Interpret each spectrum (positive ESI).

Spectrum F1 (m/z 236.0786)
236.0791 (100, C9H15KN3O2+ precursor), 149.0109 (82, C5H6KN2O+ loss of C4H9NO), 162.0425 (80, C6H9KN3+ loss of C3H6O2), 177.0662 (21), 192.0897 (14, C8H15KN3+ loss of CO2), 148.8168 (2), 113.9382 (2), 63.9430 (2)
Interpretation: Tentatively Hercynine, C[N+](C)(C)C(Cc1cnc[nH]1)C(=O)[O-] (C9H15N3O2, [M+K]+). Class: Carboxylic acids and derivatives. Another ion of the same compound would help confirm this. Estimated probability 0.62. It comes off at 1.3 min.

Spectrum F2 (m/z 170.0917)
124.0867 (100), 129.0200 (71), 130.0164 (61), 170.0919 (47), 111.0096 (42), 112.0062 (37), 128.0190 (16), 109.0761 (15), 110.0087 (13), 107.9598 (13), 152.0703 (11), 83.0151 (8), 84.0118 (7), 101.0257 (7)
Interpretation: Ion formula C7H12N3O2+; adduct and structure open. This scan alone may not settle the call. Much of the strong signal is not assigned to this ion. It comes off at 1.3 min.

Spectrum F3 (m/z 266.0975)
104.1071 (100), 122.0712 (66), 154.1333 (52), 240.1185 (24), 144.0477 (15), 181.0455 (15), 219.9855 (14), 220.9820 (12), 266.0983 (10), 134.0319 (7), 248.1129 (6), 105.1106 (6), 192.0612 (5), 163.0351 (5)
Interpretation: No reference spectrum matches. No confident formula. Fragments with one fitting formula: 122.0712 C6H8N3+. It comes off at 1.3 min.

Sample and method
Organisms in the study include: Bacteria, Fungi
Instrument: Q Exactive Plus
Material: building material coupon swab
Setting: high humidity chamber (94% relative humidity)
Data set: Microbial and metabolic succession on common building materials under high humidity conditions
